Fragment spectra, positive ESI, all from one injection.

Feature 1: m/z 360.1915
360.186 [100] precursor
263.142 [44]
218.141 [29]
317.141 [25]
285.171 [22]
179.079 [21] C9H11N2O2+ (C10H15NO2 lost)
213.102 [21] C13H13N2O+ (C6H13NO3 lost)
246.135 [19]
246.099 [18]
116.073 [18]
261.942 [17]
337.188 [16]
261.165 [15]
301.142 [15] C18H21O4+ (CH5N3 lost)
Identity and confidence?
Tentatively Pro-Phe-Pro, O=C(NC(Cc1ccccc1)C(=O)N1CCCC1C(=O)O)C1CCCN1 or a related isomer (C19H25N3O4, [M+H]+). Likely class: Polypeptides. A better scan would help confirm this. Confidence 0.65. Retention 2.1 min.
Structure candidates for C19H25N3O4 [M+H]+, most likely first: 65% Pro-Phe-Pro, O=C(NC(Cc1ccccc1)C(=O)N1CCCC1C(=O)O)C1CCCN1; 7% Phe-Pro-Pro, NC(Cc1ccccc1)C(=O)N1CCCC1C(=O)N1CCCC1C(=O)O; 28% something else

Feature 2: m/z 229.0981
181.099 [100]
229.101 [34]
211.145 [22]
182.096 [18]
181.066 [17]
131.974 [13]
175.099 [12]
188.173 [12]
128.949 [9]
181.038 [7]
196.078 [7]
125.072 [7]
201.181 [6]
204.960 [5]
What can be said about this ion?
The ion is C10H17N2O2S+. A better scan would help confirm this. Retention 2.1 min.

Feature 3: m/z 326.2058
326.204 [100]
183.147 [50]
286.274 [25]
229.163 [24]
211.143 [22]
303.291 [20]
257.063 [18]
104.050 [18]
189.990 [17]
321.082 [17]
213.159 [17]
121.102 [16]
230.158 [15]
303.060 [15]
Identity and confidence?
Tentative composition C16H28N3O4+. A better scan would help confirm this. Retention 2.1 min.

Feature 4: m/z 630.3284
244.127 [100]
630.328 [54] precursor
370.180 [15] C14H24N7O5+
309.193 [12]
214.035 [9]
323.167 [9]
353.240 [9]
201.952 [8]
320.876 [8]
364.049 [7] C13H10N5O8+
534.243 [7] C27H32N7O5+ (C3H12O3 lost)
388.206 [7]
245.134 [7]
369.203 [7]
What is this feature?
C30H44N7O8+; most likely C30H43N7O8 as [M+H]+. No structure assigned. A better scan would help confirm this. Confidence 0.71. Retention 2.3 min.
Structure candidates for C30H43N7O8 [M+H]+, most likely first: 14% NCCCCC(NC(=O)C1CCC(=O)N1)C(=O)NC(Cc1ccccc1)C(=O)N1CCCC1C(=O)NC(CCC(N)=O)C(=O)O (in silico); 86% something else

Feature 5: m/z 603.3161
603.315 [100] precursor
244.126 [98]
245.137 [22]
197.125 [18] C5H17N4O4+
169.130 [14]
262.117 [13] C13H16N3O3+
407.188 [12]
246.139 [11]
147.081 [10] C10H11O+
360.184 [10] C14H26N5O6+
198.120 [7]
409.183 [7]
268.125 [7] C7H18N5O6+
269.163 [7] C17H21N2O+
Best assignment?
[M+H]+ of C29H42N6O8; probably CC(C)C(N)C(=O)N1CCCC1C(=O)NC(Cc1ccc(O)cc1)C(=O)N1CCCC1C(=O)NC(CCC(N)=O)C(=O)O or a near isomer. Likely class: Polypeptides. A better scan would help confirm this. Confidence 0.73. Retention 2.2 min.
Structure candidates for C29H42N6O8 [M+H]+, most likely first: 73% CC(C)C(N)C(=O)N1CCCC1C(=O)NC(Cc1ccc(O)cc1)C(=O)N1CCCC1C(=O)NC(CCC(N)=O)C(=O)O; 27% something else

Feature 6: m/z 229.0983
181.095 [100] C9H13N2O2+ (CH4S lost)
229.098 [48] precursor
182.099 [6]
What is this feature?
Tentatively cyclo(methionylpropyl), CSCCC1NC(=O)C2CCCN2C1=O or a related isomer (C10H16N2O2S, [M+H]+). Likely class: Carboxylic acids and derivatives. Confidence 0.61. Retention 2.3 min.
Structure candidates for C10H16N2O2S [M+H]+, most likely first: 61% cyclo(methionylpropyl), CSCCC1NC(=O)C2CCCN2C1=O; 39% something else

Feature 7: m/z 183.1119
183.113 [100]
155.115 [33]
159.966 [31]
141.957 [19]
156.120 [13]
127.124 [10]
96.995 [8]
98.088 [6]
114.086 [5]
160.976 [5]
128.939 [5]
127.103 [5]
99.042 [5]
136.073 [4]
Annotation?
The ion is C9H15N2O2+. A better scan would help confirm this. Retention 2.3 min.

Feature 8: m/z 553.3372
553.331 [100] precursor
244.126 [76]
245.111 [57]
115.956 [20]
208.088 [19]
360.189 [16]
229.153 [14] C11H21N2O3+
339.203 [14] C16H27N4O4+
222.971 [14]
211.142 [13]
183.149 [12] C10H19N2O+
227.100 [11]
525.961 [11]
322.931 [11]
Best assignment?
Tentative composition C26H45N6O7+. A better scan would help confirm this. Confidence 0.71. Retention 2.3 min.
Structure candidates for C26H44N6O7 [M+H]+, most likely first: 24% CC(C)CC(N)C(=O)N1CCCC1C(=O)NC(C(=O)N1CCCC1C(=O)NC(CCC(N)=O)C(=O)O)C(C)C; 76% something else

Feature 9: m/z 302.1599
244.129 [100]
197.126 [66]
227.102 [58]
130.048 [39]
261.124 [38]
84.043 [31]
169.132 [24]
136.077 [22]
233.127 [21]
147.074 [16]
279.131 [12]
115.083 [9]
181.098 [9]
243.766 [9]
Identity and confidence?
Tentative composition C14H24NO6+. A better scan would help confirm this. Retention 2.2 min.

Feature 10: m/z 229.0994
181.096 [100] C9H13N2O2+ (CH4S lost)
182.099 [17]
181.055 [16]
116.068 [15]
182.082 [12]
229.099 [10] precursor
197.159 [9]
What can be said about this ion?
C10H17N2O2S+; most likely C10H16N2O2S as [M+H]+. No structure assigned. A better scan would help confirm this. Confidence 0.92. Retention 2.1 min.
Structure candidates for C10H16N2O2S [M+H]+, most likely first: 26% cyclo(methionylpropyl), CSCCC1NC(=O)C2CCCN2C1=O; 74% something else

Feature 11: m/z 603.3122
603.313 [100] precursor
244.124 [63] C5H18N5O6+
197.124 [24] C5H17N4O4+
226.112 [16] C5H16N5O5+
98.060 [15] C5H8NO+
217.131 [15]
407.199 [14]
136.073 [12]
394.160 [12]
312.033 [12]
245.132 [11]
147.065 [10]
305.056 [10]
408.169 [10]
Annotation?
[M+H]+ of C29H42N6O8; probably CC(C)C(N)C(=O)N1CCCC1C(=O)NC(Cc1ccc(O)cc1)C(=O)N1CCCC1C(=O)NC(CCC(N)=O)C(=O)O or a near isomer. Likely class: Polypeptides. A better scan would help confirm this. Confidence 0.73. Retention 2.3 min.
Structure candidates for C29H42N6O8 [M+H]+, most likely first: 73% CC(C)C(N)C(=O)N1CCCC1C(=O)NC(Cc1ccc(O)cc1)C(=O)N1CCCC1C(=O)NC(CCC(N)=O)C(=O)O; 27% something else

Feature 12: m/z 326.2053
211.141 [100] C11H19N2O2+ (C5H9NO2 lost)
183.147 [52] C10H19N2O+ (C6H9NO3 lost)
326.203 [35] precursor
97.060 [18]
265.110 [17]
285.284 [16]
301.062 [14]
86.097 [12] C5H12N+
229.151 [12]
130.089 [11]
265.246 [11]
184.143 [11] C9H18N3O+ (C7H10O3 lost)
212.142 [11]
303.282 [9]
What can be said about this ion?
C16H28N3O4+; most likely C16H27N3O4 as [M+H]+. No structure assigned. A better scan would help confirm this. Confidence 0.73. Retention 2.2 min.
Structure candidates for C16H27N3O4 [M+H]+, most likely first: 19% Pro-Leu-Pro, CC(C)CC(NC(=O)C1CCCN1)C(=O)N1CCCC1C(=O)O; 12% Pro-Ile-Pro, CCC(C)C(NC(=O)C1CCCN1)C(=O)N1CCCC1C(=O)O; 3% CC(C)C(NC(=O)C1CCN(C(=O)C2CCCN2)CC1)C(=O)O; 66% something else

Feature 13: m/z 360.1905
360.193 [100] precursor
245.127 [95] C14H17N2O2+ (C5H9NO2 lost)
217.132 [46] C13H17N2O+ (C6H9NO3 lost)
263.140 [19] C14H19N2O3+ (C5H7NO lost)
116.068 [17]
246.130 [12]
218.136 [4]
229.151 [4]
264.138 [3]
169.136 [3]
263.104 [3]
103.088 [3]
120.080 [3]
245.079 [3]
Annotation?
Tentatively Pro-Phe-Pro, O=C(NC(Cc1ccccc1)C(=O)N1CCCC1C(=O)O)C1CCCN1 or a related isomer (C19H25N3O4, [M+H]+). Likely class: Polypeptides. Confidence 0.70. Retention 2.4 min.
Structure candidates for C19H25N3O4 [M+H]+, most likely first: 70% Pro-Phe-Pro, O=C(NC(Cc1ccccc1)C(=O)N1CCCC1C(=O)O)C1CCCN1; 8% Phe-Pro-Pro, NC(Cc1ccccc1)C(=O)N1CCCC1C(=O)N1CCCC1C(=O)O; 22% something else

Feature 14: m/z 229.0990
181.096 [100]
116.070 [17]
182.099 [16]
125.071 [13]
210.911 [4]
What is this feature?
Neutral losses: CH4S to 181.096. Small ions: 116.070 C5H10NO2+. Candidate ion formulas, none certain: C10H17N2O2S+ 0.42. Retention 2.1 min.

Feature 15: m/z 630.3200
244.126 [100]
630.322 [62] precursor
147.077 [18] C5H11N2O3+
627.387 [17]
240.135 [16]
243.137 [15] C16H19O2+
351.165 [13]
391.199 [13]
278.183 [13]
231.140 [12] C15H19O2+
388.200 [12]
227.104 [12]
294.179 [12]
370.186 [11]
Which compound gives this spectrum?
C30H44N7O8+; most likely C30H43N7O8 as [M+H]+. No structure assigned. A better scan would help confirm this. Confidence 0.71. Retention 2.3 min.
Structure candidates for C30H43N7O8 [M+H]+, most likely first: 13% NCCCCC(NC(=O)C1CCC(=O)N1)C(=O)NC(Cc1ccccc1)C(=O)N1CCCC1C(=O)NC(CCC(N)=O)C(=O)O (in silico); 87% something else

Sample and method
Organism or sample type: Staphylococcus aureus
MS platform: maXis
Preparation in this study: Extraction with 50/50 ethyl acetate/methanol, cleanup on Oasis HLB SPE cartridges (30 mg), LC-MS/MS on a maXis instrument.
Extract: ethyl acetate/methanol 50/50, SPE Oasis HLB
Clinical group: atopic dermatitis
Material: bacterial isolate extract
Title: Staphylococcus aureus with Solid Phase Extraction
